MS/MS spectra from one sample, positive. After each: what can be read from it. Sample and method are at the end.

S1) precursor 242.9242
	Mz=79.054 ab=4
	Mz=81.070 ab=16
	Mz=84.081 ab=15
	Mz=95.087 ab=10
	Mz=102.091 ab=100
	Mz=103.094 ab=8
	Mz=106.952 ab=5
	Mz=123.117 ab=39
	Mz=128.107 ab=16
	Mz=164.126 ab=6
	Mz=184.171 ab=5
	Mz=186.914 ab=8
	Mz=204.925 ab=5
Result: No formula scored well. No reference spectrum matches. tR 16 s.

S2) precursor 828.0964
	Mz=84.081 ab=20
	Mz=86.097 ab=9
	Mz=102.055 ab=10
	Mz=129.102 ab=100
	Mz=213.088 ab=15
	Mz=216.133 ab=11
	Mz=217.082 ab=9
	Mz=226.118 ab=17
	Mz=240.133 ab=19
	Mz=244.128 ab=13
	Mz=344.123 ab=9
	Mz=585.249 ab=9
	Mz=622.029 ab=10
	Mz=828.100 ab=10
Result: Small ions: 102.055 C4H8NO2+, 84.081 C5H10N+. No formula scored well. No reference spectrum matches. tR 182 s.

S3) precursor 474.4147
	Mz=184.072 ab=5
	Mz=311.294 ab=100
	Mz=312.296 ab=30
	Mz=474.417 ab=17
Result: Ion formula probably C27H56NO5+. tR 442 s.
Peak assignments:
- 311.294: C20H39O2+
- 474.417: C27H56NO5+ (precursor)

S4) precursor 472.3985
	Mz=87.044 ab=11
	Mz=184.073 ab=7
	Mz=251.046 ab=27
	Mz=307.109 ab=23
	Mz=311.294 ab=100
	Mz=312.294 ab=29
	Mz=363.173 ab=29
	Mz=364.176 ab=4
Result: [M+NH4]+ of C27H50O5; a weak lead is 2-[2-(2-prop-2-ynoxyethoxy)ethoxy]ethyl octadecanoate, C#CCOCCOCCOCCOC(=O)CCCCCCCCCCCCCCCCC or something close to it. tR 465 s.
Peak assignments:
- 87.044: C4H7O2+
- 311.294: C20H39O2+
Chance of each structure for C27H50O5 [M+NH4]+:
- 2-[2-(2-prop-2-ynoxyethoxy)ethoxy]ethyl octadecanoate, C#CCOCCOCCOCCOC(=O)CCCCCCCCCCCCCCCCC: 64%
- something else: 36%

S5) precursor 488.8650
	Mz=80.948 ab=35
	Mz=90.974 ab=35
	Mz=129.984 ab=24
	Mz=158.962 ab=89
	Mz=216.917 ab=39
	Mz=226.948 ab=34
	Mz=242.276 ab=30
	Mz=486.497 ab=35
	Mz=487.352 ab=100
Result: Likely inorganic or metal-containing ion. tR 624 s.

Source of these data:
Organism: Mus musculus
Acquired on: impact
Preparation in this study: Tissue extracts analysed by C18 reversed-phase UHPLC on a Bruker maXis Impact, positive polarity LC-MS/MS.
Run details: method: C18 RP-UHPLC positive maXis Impact; material: uterus
MassIVE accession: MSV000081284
